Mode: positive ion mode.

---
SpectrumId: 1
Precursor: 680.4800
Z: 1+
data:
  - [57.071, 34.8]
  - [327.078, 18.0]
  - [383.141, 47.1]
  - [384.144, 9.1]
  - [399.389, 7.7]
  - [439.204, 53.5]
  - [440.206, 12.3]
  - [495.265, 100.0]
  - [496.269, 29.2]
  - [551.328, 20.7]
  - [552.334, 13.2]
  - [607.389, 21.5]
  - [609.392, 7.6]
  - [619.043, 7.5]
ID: [M+NH4]+ of C42H63O4P; best candidate, uncertain: Tris(2,4-di-tert-butylphenyl)phosphate, CC(C)(C)c1ccc(OP(=O)(Oc2ccc(C(C)(C)C)cc2C(C)(C)C)Oc2ccc(C(C)(C)C)cc2C(C)(C)C)c(C(C)(C)C)c1. Retention time: 7.6 min.
Candidates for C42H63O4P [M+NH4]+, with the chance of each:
Tris(2,4-di-tert-butylphenyl)phosphate, CC(C)(C)c1ccc(OP(=O)(Oc2ccc(C(C)(C)C)cc2C(C)(C)C)Oc2ccc(C(C)(C)C)cc2C(C)(C)C)c(C(C)(C)C)c1 57%
tris(3,5-ditert-butylphenyl) phosphate, CC(C)(C)c1cc(OP(=O)(Oc2cc(C(C)(C)C)cc(C(C)(C)C)c2)Oc2cc(C(C)(C)C)cc(C(C)(C)C)c2)cc(C(C)(C)C)c1 6%
not listed 37%
Fragment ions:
57.071 C4H9+
327.078 C18H16O4P+
383.141 C22H24O4P+
439.204 C26H32O4P+
495.265 C30H40O4P+ (loss of C12H27N)
551.328 C34H48O4P+ (loss of C8H19N)

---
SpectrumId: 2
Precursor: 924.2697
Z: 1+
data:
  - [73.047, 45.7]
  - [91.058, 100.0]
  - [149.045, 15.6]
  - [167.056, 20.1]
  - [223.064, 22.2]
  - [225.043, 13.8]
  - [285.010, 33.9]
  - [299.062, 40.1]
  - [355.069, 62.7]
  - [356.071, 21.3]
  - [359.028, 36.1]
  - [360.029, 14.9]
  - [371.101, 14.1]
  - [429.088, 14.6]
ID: Likely siloxane background ion. Retention time: 8.0 min.

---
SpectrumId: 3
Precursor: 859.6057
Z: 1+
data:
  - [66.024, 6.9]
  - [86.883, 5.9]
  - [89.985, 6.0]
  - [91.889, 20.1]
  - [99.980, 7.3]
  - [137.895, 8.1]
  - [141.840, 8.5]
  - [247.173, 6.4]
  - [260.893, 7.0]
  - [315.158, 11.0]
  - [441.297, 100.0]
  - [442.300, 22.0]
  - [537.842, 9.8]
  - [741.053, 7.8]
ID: Tentatively Diisononyl phthalate, CC(C)CCCCCCOC(=O)c1ccccc1C(=O)OCCCCCCC(C)C or a related isomer (C26H42O4, [2M+Na]+). Another ion of the same compound would help confirm this. Retention time: 7.7 min.
Fragment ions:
315.158 C17H24NaO4+
441.297 C26H42NaO4+

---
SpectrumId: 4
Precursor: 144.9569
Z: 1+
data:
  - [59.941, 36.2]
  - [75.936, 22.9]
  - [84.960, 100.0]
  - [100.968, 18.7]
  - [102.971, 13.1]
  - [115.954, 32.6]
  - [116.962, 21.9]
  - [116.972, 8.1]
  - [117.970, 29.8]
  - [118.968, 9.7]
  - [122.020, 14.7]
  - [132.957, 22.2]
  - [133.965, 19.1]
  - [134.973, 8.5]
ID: Likely inorganic or metal-containing ion. Retention time: 1.1 min.

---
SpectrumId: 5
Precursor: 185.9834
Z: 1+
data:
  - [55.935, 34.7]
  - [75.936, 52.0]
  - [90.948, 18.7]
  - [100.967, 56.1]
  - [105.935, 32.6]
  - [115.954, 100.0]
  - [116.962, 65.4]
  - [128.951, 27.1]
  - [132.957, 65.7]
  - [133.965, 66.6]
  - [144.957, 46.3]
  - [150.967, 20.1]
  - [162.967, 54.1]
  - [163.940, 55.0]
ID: Likely inorganic or metal-containing ion. Retention time: 1.1 min.

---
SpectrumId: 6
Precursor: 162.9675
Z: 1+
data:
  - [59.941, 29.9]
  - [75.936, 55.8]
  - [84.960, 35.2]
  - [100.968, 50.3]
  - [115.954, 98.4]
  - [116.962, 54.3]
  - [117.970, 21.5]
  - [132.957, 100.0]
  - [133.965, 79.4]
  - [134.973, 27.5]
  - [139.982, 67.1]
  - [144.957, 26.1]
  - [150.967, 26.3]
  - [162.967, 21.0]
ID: Likely inorganic or metal-containing ion. Retention time: 1.1 min.

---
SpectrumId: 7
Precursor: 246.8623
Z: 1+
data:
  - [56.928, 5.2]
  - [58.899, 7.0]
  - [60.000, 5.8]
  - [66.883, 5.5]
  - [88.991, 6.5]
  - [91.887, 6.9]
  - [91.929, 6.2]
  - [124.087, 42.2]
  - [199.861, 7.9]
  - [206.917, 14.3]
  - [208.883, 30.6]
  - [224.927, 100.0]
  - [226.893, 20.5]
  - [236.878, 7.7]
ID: Likely inorganic or metal-containing ion. Retention time: 0.1 min.

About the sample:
Acquired on: Q Exactive
Study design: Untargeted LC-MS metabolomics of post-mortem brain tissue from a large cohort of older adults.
Run type: blank
Study: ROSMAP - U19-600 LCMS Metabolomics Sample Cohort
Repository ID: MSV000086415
